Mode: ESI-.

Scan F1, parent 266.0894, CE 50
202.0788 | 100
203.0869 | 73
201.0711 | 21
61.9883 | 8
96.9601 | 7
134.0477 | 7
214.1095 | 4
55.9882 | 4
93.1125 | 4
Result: Tentative composition C10H12N5O4-. Some main peaks are unassigned, so the spectrum may be mixed. The spectrum may be mixed. Elutes at 0.9 min.

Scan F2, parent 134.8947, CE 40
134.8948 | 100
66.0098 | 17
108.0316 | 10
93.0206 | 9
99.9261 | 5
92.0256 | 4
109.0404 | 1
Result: No annotation. Elutes at 1.0 min.

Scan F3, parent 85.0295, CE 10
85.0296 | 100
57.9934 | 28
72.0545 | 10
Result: The ion is C4H5O2-. May be an in-source fragment. The spectrum may be mixed. Elutes at 1.0 min.

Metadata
Mass spectrometer: Thermo Orbitrap Exploris 120
This injection: run type: pooled QC; chromatography: HILIC; Atlantis Premier BEH Z-HILIC Column (2.1 × 100 mm, 1.7 μm); material: Tumor cells
Study: Metabolic Flux Analysis of Glycolysis and the Pentose Phosphate Pathway Using U-¹³C-Glucose Stable Isotope Tracing in Wild-type and sgTIGAR HT-29 Cl.16E Cells
Repository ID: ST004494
